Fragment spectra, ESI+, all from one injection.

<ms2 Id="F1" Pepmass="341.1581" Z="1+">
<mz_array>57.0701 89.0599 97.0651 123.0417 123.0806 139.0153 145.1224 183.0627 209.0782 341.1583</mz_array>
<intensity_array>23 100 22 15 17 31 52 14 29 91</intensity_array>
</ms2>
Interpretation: Ion formula probably C15H26NaO7+. This ion alone may not settle the call. Retention time: 400 s.
Annotated peaks: 341.1583 C15H26NaO7+ (precursor); 209.0782 C9H14NaO4+; 183.0627 C7H12NaO4+; 145.1224 C8H17O2+; 123.0417 C5H8NaO2+; 97.0651 C6H9O+; 89.0599 C4H9O2+; 57.0701 C4H9+

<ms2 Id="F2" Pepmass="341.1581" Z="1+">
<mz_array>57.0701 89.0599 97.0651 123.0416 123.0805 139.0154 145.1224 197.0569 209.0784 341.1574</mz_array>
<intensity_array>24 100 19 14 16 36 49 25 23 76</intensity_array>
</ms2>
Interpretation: C15H26NaO7+; most likely C15H26O7 as [M+Na]+. No structure assigned. This ion alone may not settle the call. Retention time: 407 s.
Annotated peaks: 341.1574 C15H26NaO7+ (precursor); 209.0784 C9H14NaO4+; 145.1224 C8H17O2+; 123.0416 C5H8NaO2+; 97.0651 C6H9O+; 89.0599 C4H9O2+; 57.0701 C4H9+

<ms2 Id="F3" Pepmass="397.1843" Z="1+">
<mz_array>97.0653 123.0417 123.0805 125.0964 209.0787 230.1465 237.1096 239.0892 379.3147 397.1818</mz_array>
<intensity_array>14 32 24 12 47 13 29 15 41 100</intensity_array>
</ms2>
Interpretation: C18H30NaO8+; most likely C18H30O8 as [M+Na]+. No structure assigned. Retention time: 408 s.
Annotated peaks: 397.1818 C18H30NaO8+ (precursor); 239.0892 C10H16NaO5+; 237.1096 C11H18NaO4+; 209.0787 C9H14NaO4+; 123.0417 C5H8NaO2+; 97.0653 C6H9O+

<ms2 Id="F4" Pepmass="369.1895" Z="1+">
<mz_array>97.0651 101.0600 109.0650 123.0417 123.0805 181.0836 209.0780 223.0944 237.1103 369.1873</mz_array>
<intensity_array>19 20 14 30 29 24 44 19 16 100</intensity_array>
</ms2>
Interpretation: C17H30NaO7+; most likely C17H30O7 as [M+Na]+. No structure assigned. This scan alone may not settle the call. Retention time: 410 s.
Annotated peaks: 369.1873 C17H30NaO7+ (precursor); 237.1103 C11H18NaO4+; 223.0944 C10H16NaO4+; 209.0780 C9H14NaO4+; 181.0836 C8H14NaO3+; 123.0417 C5H8NaO2+; 109.0650 C7H9O+; 101.0600 C5H9O2+; 97.0651 C6H9O+

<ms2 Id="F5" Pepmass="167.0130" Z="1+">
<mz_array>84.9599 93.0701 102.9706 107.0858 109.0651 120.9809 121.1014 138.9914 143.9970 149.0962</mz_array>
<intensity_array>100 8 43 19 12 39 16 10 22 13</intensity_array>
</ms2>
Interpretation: Reads as inorganic or metal-containing ion. Retention time: 411 s.

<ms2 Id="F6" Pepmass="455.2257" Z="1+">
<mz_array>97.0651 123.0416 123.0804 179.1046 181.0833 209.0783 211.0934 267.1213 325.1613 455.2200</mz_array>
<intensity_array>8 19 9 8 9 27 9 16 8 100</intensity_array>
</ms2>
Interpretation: Low-mass fragments fit 97.0651 C6H9O+. Ranked ion formulas (unconfirmed): C21H36NaO9+ 0.23. Retention time: 411 s.

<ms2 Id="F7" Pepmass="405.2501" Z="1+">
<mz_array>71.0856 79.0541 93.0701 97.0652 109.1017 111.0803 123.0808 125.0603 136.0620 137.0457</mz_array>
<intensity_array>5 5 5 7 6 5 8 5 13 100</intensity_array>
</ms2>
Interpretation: Low-mass fragments fit 137.0457 C5H5N4O+, 136.0620 C5H6N5+, 109.1017 C8H13+, 97.0652 C6H9O+, 93.0701 C7H9+, 71.0856 C5H11+. Ranked ion formulas (unconfirmed): C21H41O3S2+ 0.39; C21H33N4O4+ 0.38. Retention time: 412 s.

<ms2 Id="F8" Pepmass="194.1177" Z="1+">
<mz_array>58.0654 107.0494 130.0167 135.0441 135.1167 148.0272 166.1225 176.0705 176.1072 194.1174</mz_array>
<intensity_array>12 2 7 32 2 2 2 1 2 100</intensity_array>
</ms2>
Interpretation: Tentatively (4-carboxyphenyl)methyl-trimethylazanium, C[N+](C)(C)Cc1ccc(C(=O)O)cc1 or a related isomer (C11H16NO2, [M]+). Retention time: 412 s.
Annotated peaks: 194.1174 C11H16NO2+ (precursor); 176.1072 C11H14NO+ (loss of H2O); 166.1225 C10H16NO+ (loss of CO); 135.1167 C10H15+ (loss of CHNO2); 135.0441 C8H7O2+ (loss of C3H9N); 107.0494 C7H7O+ (loss of C4H9NO); 58.0654 C3H8N+
Possible structures for C11H16NO2 [M]+ (probability): (4-carboxyphenyl)methyl-trimethylazanium, C[N+](C)(C)Cc1ccc(C(=O)O)cc1 0.33; (3-carboxyphenyl)methyl-trimethylazanium, C[N+](C)(C)Cc1cccc(C(=O)O)c1 0.06; not listed 0.61

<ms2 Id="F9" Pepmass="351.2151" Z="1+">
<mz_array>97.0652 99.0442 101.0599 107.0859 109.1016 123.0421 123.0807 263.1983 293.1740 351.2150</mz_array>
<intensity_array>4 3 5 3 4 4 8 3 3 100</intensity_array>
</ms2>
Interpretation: Ion formula probably C18H32NaO5+. This spectrum alone may not be enough to confirm it. Retention time: 413 s.
Annotated peaks: 351.2150 C18H32NaO5+ (precursor); 263.1983 C15H28NaO2+ (loss of C3H4O3); 123.0421 C5H8NaO2+; 109.1016 C8H13+; 107.0859 C8H11+; 101.0599 C5H9O2+; 99.0442 C5H7O2+; 97.0652 C6H9O+

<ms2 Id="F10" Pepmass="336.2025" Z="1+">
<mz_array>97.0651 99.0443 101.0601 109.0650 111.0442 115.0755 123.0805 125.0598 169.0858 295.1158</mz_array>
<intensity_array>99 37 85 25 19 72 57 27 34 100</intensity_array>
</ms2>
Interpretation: C15H30NO7+; most likely C15H26O7 as [M+NH4]+. No structure assigned. Retention time: 413 s.
Annotated peaks: 169.0858 C9H13O3+; 125.0598 C7H9O2+; 115.0755 C6H11O2+; 111.0442 C6H7O2+; 109.0650 C7H9O+; 101.0601 C5H9O2+; 99.0443 C5H7O2+; 97.0651 C6H9O+

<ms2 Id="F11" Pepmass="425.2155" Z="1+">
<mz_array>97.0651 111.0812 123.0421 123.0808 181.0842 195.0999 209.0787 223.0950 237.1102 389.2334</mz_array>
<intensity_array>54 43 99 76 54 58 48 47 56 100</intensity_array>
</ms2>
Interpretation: Low-mass fragments fit 111.0812 C7H11O+, 97.0651 C6H9O+. Retention time: 414 s.

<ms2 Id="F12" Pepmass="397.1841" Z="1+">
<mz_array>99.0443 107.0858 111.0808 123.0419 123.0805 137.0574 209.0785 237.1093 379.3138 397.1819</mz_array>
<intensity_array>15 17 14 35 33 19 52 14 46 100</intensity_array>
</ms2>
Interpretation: C18H30NaO8+; most likely C18H30O8 as [M+Na]+. No structure assigned. Retention time: 414 s.
Annotated peaks: 397.1819 C18H30NaO8+ (precursor); 237.1093 C11H18NaO4+; 209.0785 C9H14NaO4+; 137.0574 C6H10NaO2+; 123.0419 C5H8NaO2+; 111.0808 C7H11O+; 107.0858 C8H11+; 99.0443 C5H7O2+

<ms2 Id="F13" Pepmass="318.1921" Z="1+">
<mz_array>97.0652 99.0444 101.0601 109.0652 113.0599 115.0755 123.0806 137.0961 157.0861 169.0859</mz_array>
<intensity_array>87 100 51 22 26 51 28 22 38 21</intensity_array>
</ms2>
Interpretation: C15H28NO6+; most likely C15H24O6 as [M+NH4]+. No structure assigned. Retention time: 415 s.
Annotated peaks: 169.0859 C9H13O3+; 157.0861 C8H13O3+; 115.0755 C6H11O2+; 113.0599 C6H9O2+; 109.0652 C7H9O+; 101.0601 C5H9O2+; 99.0444 C5H7O2+; 97.0652 C6H9O+

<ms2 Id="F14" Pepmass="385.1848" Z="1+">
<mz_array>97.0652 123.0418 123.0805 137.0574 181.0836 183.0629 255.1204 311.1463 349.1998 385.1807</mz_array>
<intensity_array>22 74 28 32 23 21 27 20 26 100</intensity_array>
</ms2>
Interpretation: Low-mass fragments fit 97.0652 C6H9O+. Retention time: 416 s.

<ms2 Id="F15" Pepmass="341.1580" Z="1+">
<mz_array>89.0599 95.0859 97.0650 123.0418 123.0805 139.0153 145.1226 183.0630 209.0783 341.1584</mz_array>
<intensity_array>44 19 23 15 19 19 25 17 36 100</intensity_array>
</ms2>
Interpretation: C15H26NaO7+; most likely C15H26O7 as [M+Na]+. No structure assigned. This ion alone may not settle the call. Retention time: 416 s.
Annotated peaks: 341.1584 C15H26NaO7+ (precursor); 209.0783 C9H14NaO4+; 183.0630 C7H12NaO4+; 145.1226 C8H17O2+; 123.0418 C5H8NaO2+; 97.0650 C6H9O+; 95.0859 C7H11+; 89.0599 C4H9O2+

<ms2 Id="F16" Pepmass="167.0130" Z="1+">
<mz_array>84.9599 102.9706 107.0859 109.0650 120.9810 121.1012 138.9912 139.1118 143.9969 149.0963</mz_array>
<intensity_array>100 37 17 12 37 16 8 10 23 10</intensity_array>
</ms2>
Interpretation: Reads as inorganic or metal-containing ion. Retention time: 417 s.

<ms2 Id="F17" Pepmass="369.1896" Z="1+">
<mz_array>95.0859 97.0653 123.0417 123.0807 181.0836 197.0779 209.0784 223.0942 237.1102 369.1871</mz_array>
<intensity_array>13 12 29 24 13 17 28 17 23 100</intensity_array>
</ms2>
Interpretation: C17H30NaO7+; most likely C17H30O7 as [M+Na]+. No structure assigned. This scan alone may not settle the call. Retention time: 418 s.
Annotated peaks: 369.1871 C17H30NaO7+ (precursor); 237.1102 C11H18NaO4+; 223.0942 C10H16NaO4+; 209.0784 C9H14NaO4+; 197.0779 C8H14NaO4+; 181.0836 C8H14NaO3+; 123.0417 C5H8NaO2+; 97.0653 C6H9O+; 95.0859 C7H11+

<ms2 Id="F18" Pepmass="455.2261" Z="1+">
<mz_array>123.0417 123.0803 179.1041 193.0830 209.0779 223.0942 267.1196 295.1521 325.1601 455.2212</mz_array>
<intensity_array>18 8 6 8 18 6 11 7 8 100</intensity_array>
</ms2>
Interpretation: Ranked ion formulas (unconfirmed): C21H36NaO9+ 0.22. Retention time: 418 s.

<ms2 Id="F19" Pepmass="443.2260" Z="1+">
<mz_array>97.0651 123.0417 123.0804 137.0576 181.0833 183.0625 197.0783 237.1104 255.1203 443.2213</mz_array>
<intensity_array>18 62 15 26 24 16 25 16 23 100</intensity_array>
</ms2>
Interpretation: Low-mass fragments fit 97.0651 C6H9O+. Ranked ion formulas (unconfirmed): C20H36NaO9+ 0.32. Retention time: 418 s.

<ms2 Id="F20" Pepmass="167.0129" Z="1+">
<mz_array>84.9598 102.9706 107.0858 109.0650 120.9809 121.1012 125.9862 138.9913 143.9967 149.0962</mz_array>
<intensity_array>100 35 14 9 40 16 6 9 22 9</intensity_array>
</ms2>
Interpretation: Reads as inorganic or metal-containing ion. Retention time: 423 s.

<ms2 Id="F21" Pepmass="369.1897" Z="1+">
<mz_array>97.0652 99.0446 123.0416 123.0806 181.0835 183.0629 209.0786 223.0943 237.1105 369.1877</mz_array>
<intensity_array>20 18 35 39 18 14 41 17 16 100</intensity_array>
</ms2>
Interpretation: C17H30NaO7+; most likely C17H30O7 as [M+Na]+. No structure assigned. Retention time: 425 s.
Annotated peaks: 369.1877 C17H30NaO7+ (precursor); 237.1105 C11H18NaO4+; 223.0943 C10H16NaO4+; 209.0786 C9H14NaO4+; 183.0629 C7H12NaO4+; 181.0835 C8H14NaO3+; 123.0416 C5H8NaO2+; 99.0446 C5H7O2+; 97.0652 C6H9O+

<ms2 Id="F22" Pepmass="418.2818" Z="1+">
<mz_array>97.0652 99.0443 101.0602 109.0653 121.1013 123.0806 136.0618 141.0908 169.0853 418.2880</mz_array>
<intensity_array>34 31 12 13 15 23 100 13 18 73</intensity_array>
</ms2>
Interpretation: Low-mass fragments fit 141.0908 C8H13O2+, 136.0618 C5H6N5+, 109.0653 C7H9O+, 101.0602 C5H9O2+, 99.0443 C5H7O2+, 97.0652 C6H9O+. Ranked ion formulas (unconfirmed): C22H36N5O3+ 0.43. Retention time: 430 s.

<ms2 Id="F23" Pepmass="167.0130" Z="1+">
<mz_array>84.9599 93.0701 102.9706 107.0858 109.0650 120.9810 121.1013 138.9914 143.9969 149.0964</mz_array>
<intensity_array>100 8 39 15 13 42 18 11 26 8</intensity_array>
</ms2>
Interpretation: Reads as inorganic or metal-containing ion. This scan alone may not settle the call. Retention time: 430 s.

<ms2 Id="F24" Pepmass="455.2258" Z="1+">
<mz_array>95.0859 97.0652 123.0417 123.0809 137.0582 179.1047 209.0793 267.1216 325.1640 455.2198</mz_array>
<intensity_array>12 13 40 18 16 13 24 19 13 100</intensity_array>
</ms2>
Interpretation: Low-mass fragments fit 97.0652 C6H9O+, 95.0859 C7H11+. Ranked ion formulas (unconfirmed): C21H36NaO9+ 0.23. Retention time: 432 s.

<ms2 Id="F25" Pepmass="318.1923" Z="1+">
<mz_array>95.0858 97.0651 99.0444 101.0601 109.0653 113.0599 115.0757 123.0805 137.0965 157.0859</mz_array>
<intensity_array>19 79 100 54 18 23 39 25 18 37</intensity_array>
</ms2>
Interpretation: C15H28NO6+; most likely C15H24O6 as [M+NH4]+. No structure assigned. Retention time: 433 s.
Annotated peaks: 157.0859 C8H13O3+; 115.0757 C6H11O2+; 113.0599 C6H9O2+; 109.0653 C7H9O+; 101.0601 C5H9O2+; 99.0444 C5H7O2+; 97.0651 C6H9O+; 95.0858 C7H11+

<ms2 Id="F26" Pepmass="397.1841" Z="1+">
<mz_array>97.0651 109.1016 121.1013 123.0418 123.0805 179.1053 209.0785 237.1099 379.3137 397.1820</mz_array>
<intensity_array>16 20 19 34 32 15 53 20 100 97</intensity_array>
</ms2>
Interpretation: C18H30NaO8+; most likely C18H30O8 as [M+Na]+. No structure assigned. Retention time: 433 s.
Annotated peaks: 397.1820 C18H30NaO8+ (precursor); 237.1099 C11H18NaO4+; 209.0785 C9H14NaO4+; 179.1053 C9H16NaO2+; 123.0418 C5H8NaO2+; 109.1016 C8H13+; 97.0651 C6H9O+

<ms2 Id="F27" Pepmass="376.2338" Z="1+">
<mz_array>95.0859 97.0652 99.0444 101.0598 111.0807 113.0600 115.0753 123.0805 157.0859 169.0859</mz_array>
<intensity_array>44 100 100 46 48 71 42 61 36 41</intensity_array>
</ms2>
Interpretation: Ion formula probably C18H34NO7+. Retention time: 434 s.
Annotated peaks: 169.0859 C9H13O3+; 157.0859 C8H13O3+; 115.0753 C6H11O2+; 113.0600 C6H9O2+; 111.0807 C7H11O+; 101.0598 C5H9O2+; 99.0444 C5H7O2+; 97.0652 C6H9O+; 95.0859 C7H11+
Possible structures for C18H30O7 [M+NH4]+ (probability): COC(=O)C=C(C)C(O)C1OCC(CC=CC(C)C(C)O)C(O)C1O 0.15; COC(=O)C=C(C)CC1OCC(O)(CC=CC(C)C(C)O)C(O)C1O 0.07; C=C(CC1OCC(CC2OC2C(C)C(C)O)C(O)C1O)C(C)C(=O)O 0.05; COC(=O)C=C(C)CC1OCC(CC2OC2C(C)C(C)O)C(O)C1O (in silico) 0.03; not listed 0.70

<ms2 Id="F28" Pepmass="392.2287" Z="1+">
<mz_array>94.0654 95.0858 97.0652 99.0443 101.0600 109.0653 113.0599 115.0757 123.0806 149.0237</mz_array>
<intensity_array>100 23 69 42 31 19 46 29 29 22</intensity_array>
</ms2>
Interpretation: Ion formula probably C18H34NO8+. Retention time: 438 s.
Annotated peaks: 149.0237 C8H5O3+; 115.0757 C6H11O2+; 113.0599 C6H9O2+; 109.0653 C7H9O+; 101.0600 C5H9O2+; 99.0443 C5H7O2+; 97.0652 C6H9O+; 95.0858 C7H11+; 94.0654 C6H8N+

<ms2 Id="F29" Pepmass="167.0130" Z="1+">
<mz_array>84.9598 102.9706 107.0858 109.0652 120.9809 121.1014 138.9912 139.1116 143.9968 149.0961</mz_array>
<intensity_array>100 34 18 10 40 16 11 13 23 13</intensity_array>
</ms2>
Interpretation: Reads as inorganic or metal-containing ion. Retention time: 439 s.

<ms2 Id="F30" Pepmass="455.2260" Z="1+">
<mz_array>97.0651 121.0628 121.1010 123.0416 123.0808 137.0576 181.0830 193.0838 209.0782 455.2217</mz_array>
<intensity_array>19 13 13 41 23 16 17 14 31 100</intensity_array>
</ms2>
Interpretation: Low-mass fragments fit 97.0651 C6H9O+. Ranked ion formulas (unconfirmed): C21H36NaO9+ 0.22. Retention time: 442 s.

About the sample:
Listed for the study as a whole: environmental samples, Synechococcus
Acquired on: Q Exactive
Material: Synechococcus algae extract only
Method: positive mode, Q Exactive, MS2 DDA
Title: DOM LCMS Interlab Ring Trial - Lab 2
